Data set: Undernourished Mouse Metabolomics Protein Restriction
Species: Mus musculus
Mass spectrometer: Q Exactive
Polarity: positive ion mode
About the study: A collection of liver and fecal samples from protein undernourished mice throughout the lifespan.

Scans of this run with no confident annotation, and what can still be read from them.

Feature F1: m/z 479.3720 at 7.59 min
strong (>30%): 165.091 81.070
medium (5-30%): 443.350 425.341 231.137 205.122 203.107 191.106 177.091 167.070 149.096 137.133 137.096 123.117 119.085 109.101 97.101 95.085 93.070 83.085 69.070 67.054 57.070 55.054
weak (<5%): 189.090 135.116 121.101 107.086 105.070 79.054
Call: Assigned ions: 425.341 C29H45O2+, 165.091 C10H13O2+, 109.101 C8H13+, 95.085 C7H11+, 81.070 C6H9+, 69.070 C5H9+. Tentatively Cc1c(C)c2c(c(C)c1O)CCC(C)(CCCC(C)CCCC(C)(O)CCC(O)C(C)(C)O)O2 or a related isomer (C29H50O5, [M+H]+). Likely class: Prenol lipids. (p = 0.51).
Chance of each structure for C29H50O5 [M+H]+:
Cc1c(C)c2c(c(C)c1O)CCC(C)(CCCC(C)CCCC(C)(O)CCC(O)C(C)(C)O)O2: 0.12
CCC(O)C(O)CCC(C)(O)CCCC(C)CCCC1(C)CCc2c(C)c(O)c(C)c(C)c2O1: 0.06
Cc1c(C)c2c(c(C)c1O)CCC(C)(CCCC(CO)CCCC(CO)CCCC(C)CO)O2: 0.04
not listed: 0.78

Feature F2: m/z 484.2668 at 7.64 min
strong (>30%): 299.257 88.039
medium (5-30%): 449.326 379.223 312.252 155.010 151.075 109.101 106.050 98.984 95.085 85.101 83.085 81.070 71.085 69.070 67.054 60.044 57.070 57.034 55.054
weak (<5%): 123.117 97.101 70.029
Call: A weak lead: LPS 15:0, C21H42NO9P, [M+H]+. (p = 0.60)

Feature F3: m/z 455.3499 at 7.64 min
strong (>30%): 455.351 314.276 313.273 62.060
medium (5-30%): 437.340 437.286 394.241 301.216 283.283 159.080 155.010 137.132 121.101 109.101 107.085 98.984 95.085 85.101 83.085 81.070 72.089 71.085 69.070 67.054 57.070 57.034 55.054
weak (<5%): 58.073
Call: Tentative composition C30H47O3+. This scan alone may not settle the call. Some main peaks are unassigned, so the spectrum may be mixed.

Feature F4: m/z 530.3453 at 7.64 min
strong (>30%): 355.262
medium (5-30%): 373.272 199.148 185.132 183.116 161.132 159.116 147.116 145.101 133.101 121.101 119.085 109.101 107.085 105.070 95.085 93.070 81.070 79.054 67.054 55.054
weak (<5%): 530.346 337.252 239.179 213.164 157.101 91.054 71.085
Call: Peaks explained: 373.272 C24H37O3+, 355.262 C24H35O2+, 145.101 C11H13+, 107.085 C8H11+. Tentatively CC(CCC(=O)O)C1CCC2C3C(O)CC4CC(OC(=O)c5ccccc5)CCC4(C)C3CC(O)C12C or a related isomer (C31H44O6, [M+NH4]+). (p = 0.52).
Chance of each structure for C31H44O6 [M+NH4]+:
CC(CCC(=O)O)C1CCC2C3C(O)CC4CC(OC(=O)c5ccccc5)CCC4(C)C3CC(O)C12C: 0.40
CC(CCC(=O)Oc1cccc(C=O)c1)C1CCC2C3C(O)CC4CC(O)CCC4(C)C3CC(O)C12C: 0.07
CC(CCC(=O)O)C1CCC2C3C(O)CC4CC(O)CCC4(C)C3CC(OC(=O)c3ccccc3)C12C (in silico): 0.04
not listed: 0.49

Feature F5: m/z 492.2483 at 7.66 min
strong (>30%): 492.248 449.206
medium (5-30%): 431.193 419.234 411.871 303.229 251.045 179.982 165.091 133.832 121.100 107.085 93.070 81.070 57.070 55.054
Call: Probably LPE 16:0, C21H44NO7P, as [M+K]+. Another ion of the same compound would help confirm this. (p = 0.71)

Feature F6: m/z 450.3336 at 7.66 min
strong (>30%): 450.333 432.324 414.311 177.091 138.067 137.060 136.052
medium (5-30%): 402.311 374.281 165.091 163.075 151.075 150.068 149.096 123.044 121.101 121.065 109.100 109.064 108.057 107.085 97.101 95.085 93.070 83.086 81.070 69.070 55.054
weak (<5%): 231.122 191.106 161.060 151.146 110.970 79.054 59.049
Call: Tentative composition C23H49NO5P+. Another ion of the same compound would help confirm this. (p = 0.87)

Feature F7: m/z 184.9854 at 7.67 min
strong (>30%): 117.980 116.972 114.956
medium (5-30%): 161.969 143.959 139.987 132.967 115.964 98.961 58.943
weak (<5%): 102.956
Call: Likely inorganic or metal-containing ion. (p = 0.80)

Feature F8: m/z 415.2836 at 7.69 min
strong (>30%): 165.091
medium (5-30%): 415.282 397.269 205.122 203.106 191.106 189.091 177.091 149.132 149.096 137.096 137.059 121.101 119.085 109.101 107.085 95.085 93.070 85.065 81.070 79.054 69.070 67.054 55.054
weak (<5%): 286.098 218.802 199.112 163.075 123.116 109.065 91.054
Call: Assigned ions: 165.091 C10H13O2+, 81.070 C6H9+. Tentatively 11'-Carboxy-alpha-tocotrienol, CC(=CCCC1(C)CCc2c(C)c(O)c(C)c(C)c2O1)CCC=C(C)CCC(=O)O or a related isomer (C26H38O4, [M+H]+). (p = 0.51).
Chance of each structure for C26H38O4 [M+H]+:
11'-Carboxy-alpha-tocotrienol, CC(=CCCC1(C)CCc2c(C)c(O)c(C)c(C)c2O1)CCC=C(C)CCC(=O)O: 0.41
not listed: 0.59

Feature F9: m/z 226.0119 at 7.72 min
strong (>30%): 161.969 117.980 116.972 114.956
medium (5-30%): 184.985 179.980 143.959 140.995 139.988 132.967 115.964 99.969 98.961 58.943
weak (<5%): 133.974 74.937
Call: Likely inorganic or metal-containing ion. (p = 0.80)

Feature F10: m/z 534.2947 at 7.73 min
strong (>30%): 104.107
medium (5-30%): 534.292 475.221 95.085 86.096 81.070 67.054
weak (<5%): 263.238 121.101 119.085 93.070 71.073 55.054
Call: Fragment formulas: 475.221 C21H41KO7P+, 104.107 C5H14NO+, 86.096 C5H12N+, 81.070 C6H9+. Probably LPC 16:0, C24H50NO7P, as [M+K]+. (p = 0.79)

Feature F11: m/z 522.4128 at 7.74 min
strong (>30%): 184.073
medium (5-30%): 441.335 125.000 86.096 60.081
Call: By mass alone: 86.096 C5H12N+, 60.081 C3H10N+.

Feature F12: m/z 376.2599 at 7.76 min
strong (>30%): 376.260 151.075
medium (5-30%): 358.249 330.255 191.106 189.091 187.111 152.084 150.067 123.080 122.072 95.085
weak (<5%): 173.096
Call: Peaks explained: 358.249 C21H32N3O2+, 191.106 C12H15O2+, 151.075 C9H11O2+. Ion C21H34N3O3+, likely [M+H]+ of C21H33N3O3; structure open. (p = 0.71)

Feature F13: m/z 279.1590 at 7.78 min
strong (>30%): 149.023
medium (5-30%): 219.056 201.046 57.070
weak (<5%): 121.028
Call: Fragment formulas: 149.023 C8H5O3+, 121.028 C7H5O2+, 57.070 C4H9+. Likely Dibutyl phthalate, CCCCOC(=O)c1ccccc1C(=O)OCCCC or a close isomer (C16H22O4, [M+H]+). Likely class: Benzene and substituted derivatives. (p = 0.82).
Chance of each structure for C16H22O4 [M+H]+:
Dibutyl phthalate, CCCCOC(=O)c1ccccc1C(=O)OCCCC: 0.82
Diisobutyl phthalate, CC(C)COC(=O)c1ccccc1C(=O)OCC(C)C: 0.06
not listed: 0.12

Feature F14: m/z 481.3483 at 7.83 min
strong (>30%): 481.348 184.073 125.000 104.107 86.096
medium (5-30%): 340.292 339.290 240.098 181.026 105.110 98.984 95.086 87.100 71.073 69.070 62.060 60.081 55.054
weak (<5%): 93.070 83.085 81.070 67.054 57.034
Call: Probably LPC O-16:1, C24H50NO6P, as [M+H]+. The selected precursor is its M+1 isotope peak. (p = 0.74)

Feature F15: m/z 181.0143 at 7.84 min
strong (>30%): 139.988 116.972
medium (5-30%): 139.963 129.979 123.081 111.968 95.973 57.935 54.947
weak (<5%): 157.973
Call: Likely inorganic or metal-containing ion. (p = 0.80)
